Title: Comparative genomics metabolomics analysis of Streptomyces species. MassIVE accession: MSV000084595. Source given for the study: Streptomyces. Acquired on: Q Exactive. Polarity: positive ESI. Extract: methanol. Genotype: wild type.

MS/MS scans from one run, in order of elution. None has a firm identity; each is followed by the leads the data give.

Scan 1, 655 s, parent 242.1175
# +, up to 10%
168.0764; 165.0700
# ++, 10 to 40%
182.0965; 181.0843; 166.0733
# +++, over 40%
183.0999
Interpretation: Ion formula C15H16NO2+; adduct and structure open. A better scan would help confirm this. Some main peaks are unassigned, so the spectrum may be mixed.

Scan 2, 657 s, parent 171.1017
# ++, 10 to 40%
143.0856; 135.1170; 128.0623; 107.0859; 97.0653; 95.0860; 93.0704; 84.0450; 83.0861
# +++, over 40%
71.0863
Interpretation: C9H15O3+; most likely C9H14O3 as [M+H]+. No structure assigned. Estimated probability 0.75.
Assigned peaks: m/z 71.0863 C5H11+; m/z 83.0861 C6H11+; m/z 93.0704 C7H9+; m/z 95.0860 C7H11+; m/z 97.0653 C6H9O+; m/z 107.0859 C8H11+

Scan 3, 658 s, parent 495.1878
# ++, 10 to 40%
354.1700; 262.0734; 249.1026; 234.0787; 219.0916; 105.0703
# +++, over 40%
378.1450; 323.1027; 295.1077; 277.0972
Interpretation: Precursor loses C2H8NO4P to 354.1700. Fragments with one fitting formula: 105.0703 C8H9+. No formula scored well. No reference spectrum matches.

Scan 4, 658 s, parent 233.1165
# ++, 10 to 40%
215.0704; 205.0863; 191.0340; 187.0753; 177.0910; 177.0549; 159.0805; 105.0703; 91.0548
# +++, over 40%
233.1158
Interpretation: Precursor loses C2H4 to 205.0863, C2H6O to 187.0753, C4H8 to 177.0549. Fragments with one fitting formula: 159.0805 C11H11O+, 105.0703 C8H9+, 91.0548 C7H7+. No formula scored well. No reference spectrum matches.

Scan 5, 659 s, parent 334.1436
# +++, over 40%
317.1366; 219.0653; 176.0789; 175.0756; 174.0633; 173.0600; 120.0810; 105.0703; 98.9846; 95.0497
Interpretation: Best ion formula, uncertain: C21H20NO3+. This ion alone may not settle the call. Estimated probability 0.60.
Assigned peaks: m/z 95.0497 C6H7O+; m/z 105.0703 C8H9+; m/z 120.0810 C8H10N+; m/z 173.0600 C11H9O2+; m/z 175.0756 C11H11O2+

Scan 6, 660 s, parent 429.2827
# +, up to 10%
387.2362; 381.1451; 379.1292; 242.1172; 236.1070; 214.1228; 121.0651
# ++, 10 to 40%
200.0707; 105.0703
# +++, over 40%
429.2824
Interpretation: Precursor loses C3H6 to 387.2362. Fragments with one fitting formula: 121.0651 C8H9O+, 105.0703 C8H9+. No formula scored well. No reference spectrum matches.

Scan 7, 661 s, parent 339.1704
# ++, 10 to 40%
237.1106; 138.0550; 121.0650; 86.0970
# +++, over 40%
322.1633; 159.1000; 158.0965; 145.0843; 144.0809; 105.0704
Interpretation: Best ion formula, uncertain: C20H23N2O3+. This ion alone may not settle the call. Estimated probability 0.62.
Assigned peaks: m/z 86.0970 C5H12N+; m/z 105.0704 C8H9+; m/z 121.0650 C8H9O+; m/z 138.0550 C7H8NO2+; m/z 144.0809 C10H10N+; m/z 158.0965 C11H12N+

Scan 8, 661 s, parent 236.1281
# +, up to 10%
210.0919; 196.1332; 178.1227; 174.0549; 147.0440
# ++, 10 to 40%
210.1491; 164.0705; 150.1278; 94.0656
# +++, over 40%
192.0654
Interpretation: C13H18NO3+; most likely C13H17NO3 as [M+H]+. No structure assigned. Estimated probability 0.84.
Assigned peaks: m/z 94.0656 C6H8N+; m/z 147.0440 C9H7O2+; m/z 150.1278 C10H16N+; m/z 164.0705 C9H10NO2+; m/z 174.0549 C10H8NO2+; m/z 178.1227 C11H16NO+; m/z 192.0654 C10H10NO3+
